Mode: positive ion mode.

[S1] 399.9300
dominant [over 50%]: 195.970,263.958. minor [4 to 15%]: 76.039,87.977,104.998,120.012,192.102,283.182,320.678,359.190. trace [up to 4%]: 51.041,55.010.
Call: Reads as inorganic or metal-containing ion. RT = 5.3 min

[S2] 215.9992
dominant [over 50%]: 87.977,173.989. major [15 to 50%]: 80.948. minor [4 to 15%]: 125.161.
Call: Best ion formula, uncertain: C7H7ClN3OS+. This scan alone may not settle the call. RT = 5.0 min

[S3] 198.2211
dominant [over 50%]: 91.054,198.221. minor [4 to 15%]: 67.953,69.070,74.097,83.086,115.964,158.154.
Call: Ion C13H28N+, likely [M+H]+ of C13H27N; structure open. RT = 5.4 min

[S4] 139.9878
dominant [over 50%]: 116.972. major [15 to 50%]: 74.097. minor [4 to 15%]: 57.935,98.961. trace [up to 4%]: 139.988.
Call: Reads as inorganic or metal-containing ion. This scan alone may not settle the call. RT = 5.0 min

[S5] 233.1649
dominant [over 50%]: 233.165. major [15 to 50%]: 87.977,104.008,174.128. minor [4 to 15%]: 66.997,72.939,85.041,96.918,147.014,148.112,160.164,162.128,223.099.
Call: Best ion formula, uncertain: C14H21N2O+. RT = 5.2 min

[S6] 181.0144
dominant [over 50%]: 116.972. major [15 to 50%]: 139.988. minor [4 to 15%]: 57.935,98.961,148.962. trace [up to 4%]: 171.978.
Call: Reads as inorganic or metal-containing ion. RT = 4.9 min

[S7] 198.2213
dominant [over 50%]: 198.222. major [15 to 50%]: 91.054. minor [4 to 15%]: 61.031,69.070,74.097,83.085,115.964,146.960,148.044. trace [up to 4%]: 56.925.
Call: Ion C13H28N+, likely [M+H]+ of C13H27N; structure open. RT = 5.2 min

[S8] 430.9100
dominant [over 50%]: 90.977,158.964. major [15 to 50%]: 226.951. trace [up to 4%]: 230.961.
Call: Reads as inorganic or metal-containing ion. RT = 5.5 min

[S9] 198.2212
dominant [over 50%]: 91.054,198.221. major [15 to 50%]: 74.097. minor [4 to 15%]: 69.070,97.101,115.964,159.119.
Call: Ion C13H28N+, likely [M+H]+ of C13H27N; structure open. RT = 5.0 min

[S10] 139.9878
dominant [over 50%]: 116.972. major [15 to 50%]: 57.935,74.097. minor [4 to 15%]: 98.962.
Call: Reads as inorganic or metal-containing ion. RT = 5.2 min

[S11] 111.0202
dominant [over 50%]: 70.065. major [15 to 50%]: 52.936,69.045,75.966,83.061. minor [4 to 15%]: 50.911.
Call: Formula: undetermined. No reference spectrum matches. RT = 4.9 min

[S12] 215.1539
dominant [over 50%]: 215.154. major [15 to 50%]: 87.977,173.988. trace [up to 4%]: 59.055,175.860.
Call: Best ion formula, uncertain: C14H19N2+. RT = 5.4 min

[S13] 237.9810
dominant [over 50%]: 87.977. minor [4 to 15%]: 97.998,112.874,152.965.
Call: Reads as inorganic or metal-containing ion. RT = 5.1 min

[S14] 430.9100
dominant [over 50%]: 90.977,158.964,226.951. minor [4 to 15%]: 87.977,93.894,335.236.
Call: Reads as inorganic or metal-containing ion. RT = 4.9 min

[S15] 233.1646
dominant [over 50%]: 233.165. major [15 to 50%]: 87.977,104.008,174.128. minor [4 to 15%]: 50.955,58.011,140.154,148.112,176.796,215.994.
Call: Best ion formula, uncertain: C14H21N2O+. RT = 5.4 min

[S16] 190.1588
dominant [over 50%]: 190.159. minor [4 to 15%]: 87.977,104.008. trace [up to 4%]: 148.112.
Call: Best ion formula, uncertain: C13H20N+. This scan alone may not settle the call. RT = 5.1 min

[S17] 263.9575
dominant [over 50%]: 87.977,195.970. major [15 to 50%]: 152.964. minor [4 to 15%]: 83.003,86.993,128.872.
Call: Reads as inorganic or metal-containing ion. RT = 5.0 min

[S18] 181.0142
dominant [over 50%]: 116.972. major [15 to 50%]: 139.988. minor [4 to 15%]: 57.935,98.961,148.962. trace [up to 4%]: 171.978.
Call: Reads as inorganic or metal-containing ion. RT = 5.2 min

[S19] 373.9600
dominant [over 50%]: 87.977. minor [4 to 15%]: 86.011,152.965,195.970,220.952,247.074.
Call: Reads as inorganic or metal-containing ion. RT = 5.5 min

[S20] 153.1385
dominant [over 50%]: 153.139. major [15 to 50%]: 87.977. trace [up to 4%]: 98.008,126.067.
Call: Best ion formula, uncertain: C9H17N2+. This scan alone may not settle the call. RT = 5.1 min

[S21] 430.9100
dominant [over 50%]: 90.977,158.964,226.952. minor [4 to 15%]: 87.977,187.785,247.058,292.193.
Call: Reads as inorganic or metal-containing ion. RT = 5.1 min

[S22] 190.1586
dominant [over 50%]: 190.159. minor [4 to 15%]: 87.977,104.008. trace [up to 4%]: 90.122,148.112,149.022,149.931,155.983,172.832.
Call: Best ion formula, uncertain: C13H20N+. This scan alone may not settle the call. RT = 5.2 min

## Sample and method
Acquired on: Q Exactive
Study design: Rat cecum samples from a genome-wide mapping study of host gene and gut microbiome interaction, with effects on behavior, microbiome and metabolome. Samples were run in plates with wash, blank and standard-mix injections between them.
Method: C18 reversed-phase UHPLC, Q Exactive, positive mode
Run type: blank
Project: SEED - Rat Cecum
